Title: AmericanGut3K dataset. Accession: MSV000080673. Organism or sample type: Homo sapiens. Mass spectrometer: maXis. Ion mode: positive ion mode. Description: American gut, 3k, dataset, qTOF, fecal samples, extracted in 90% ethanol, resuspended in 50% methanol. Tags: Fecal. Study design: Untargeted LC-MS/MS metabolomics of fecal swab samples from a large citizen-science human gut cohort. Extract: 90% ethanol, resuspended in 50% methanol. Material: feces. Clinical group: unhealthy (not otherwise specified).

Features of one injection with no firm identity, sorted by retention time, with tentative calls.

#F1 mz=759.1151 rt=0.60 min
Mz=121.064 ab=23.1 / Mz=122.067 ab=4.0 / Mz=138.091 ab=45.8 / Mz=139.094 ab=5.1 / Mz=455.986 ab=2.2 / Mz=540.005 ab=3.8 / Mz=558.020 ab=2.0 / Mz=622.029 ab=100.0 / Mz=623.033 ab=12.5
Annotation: Small ions: 138.091 C8H12NO+, 121.064 C8H9O+. No confident formula. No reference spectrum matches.

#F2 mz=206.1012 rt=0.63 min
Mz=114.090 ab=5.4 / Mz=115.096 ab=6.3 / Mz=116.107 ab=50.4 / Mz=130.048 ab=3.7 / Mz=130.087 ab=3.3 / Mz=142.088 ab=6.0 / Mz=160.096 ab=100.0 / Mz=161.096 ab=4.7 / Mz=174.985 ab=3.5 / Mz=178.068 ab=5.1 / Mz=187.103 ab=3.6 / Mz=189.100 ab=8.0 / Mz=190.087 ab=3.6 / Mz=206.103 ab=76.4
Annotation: Candidate ion formulas, none certain: C8H16NO5+ 0.91. Top candidate: [M+H]+ of C8H15NO5. Assuming C8H16NO5+: main product ions: 160.096 C7H14NO3+, 116.107 C6H14NO+, 114.090 C6H12NO+. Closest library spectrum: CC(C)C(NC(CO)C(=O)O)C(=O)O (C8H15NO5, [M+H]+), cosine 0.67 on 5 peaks; too weak to name it.

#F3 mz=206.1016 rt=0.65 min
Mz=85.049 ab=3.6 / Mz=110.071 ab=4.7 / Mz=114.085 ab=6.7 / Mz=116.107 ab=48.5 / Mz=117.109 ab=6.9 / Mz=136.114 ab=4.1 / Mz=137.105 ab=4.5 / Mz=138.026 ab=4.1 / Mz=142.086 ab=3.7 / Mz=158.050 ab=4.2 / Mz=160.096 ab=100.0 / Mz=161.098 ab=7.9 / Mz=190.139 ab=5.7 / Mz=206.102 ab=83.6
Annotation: Neutral losses: CH2O2 to 160.096. Candidate ion formulas, none certain: C8H16NO5+ 0.85. Top candidate: [M+H]+ of C8H15NO5. Assuming C8H16NO5+: fragment formulas: 160.096 C7H14NO3+, 116.107 C6H14NO+. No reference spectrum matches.

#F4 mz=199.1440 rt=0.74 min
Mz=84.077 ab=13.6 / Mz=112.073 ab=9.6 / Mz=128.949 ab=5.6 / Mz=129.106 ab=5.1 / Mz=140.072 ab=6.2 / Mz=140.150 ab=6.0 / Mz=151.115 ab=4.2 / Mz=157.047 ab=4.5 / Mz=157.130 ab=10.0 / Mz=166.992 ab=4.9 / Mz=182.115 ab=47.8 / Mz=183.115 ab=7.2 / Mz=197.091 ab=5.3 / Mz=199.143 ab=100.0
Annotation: Ion formula probably C10H19N2O2+. A better scan would help confirm this.

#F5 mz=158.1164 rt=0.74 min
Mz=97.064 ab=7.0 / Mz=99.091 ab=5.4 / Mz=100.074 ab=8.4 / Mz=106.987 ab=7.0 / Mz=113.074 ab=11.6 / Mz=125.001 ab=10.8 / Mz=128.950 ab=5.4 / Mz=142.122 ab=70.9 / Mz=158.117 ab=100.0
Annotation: Ion formula probably C8H16NO2+. A better scan would help confirm this.

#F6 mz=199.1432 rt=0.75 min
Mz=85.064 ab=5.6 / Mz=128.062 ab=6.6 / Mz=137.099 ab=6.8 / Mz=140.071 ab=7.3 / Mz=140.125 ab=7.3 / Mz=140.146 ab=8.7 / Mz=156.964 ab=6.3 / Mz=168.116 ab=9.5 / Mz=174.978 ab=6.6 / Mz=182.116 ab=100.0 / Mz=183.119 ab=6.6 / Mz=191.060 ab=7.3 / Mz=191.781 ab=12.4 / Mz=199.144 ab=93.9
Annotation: Ion formula probably C10H19N2O2+. Estimated probability 0.72.
Peaks: 85.064 C5H9O+; 182.116 C10H16NO2+ loss of NH3; 199.144 C10H19N2O2+ precursor

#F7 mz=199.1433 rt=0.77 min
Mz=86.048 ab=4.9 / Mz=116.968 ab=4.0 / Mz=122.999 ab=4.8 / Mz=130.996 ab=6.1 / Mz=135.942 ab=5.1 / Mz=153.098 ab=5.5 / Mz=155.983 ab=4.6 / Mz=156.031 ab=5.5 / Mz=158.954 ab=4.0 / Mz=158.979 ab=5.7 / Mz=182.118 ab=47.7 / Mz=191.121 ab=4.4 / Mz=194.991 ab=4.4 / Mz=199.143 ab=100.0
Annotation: Ion formula probably C10H19N2O2+. A better scan would help confirm this.

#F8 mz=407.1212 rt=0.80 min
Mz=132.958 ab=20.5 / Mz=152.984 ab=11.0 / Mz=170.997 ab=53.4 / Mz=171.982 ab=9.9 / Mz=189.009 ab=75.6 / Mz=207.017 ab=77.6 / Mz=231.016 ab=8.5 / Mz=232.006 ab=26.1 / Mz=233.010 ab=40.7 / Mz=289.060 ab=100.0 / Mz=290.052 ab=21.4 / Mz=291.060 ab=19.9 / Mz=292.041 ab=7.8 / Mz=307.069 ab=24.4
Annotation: Ion formula probably C20H18F3N2O4+. Estimated probability 0.68.
Peaks: 289.060 C14H10FN2O4+
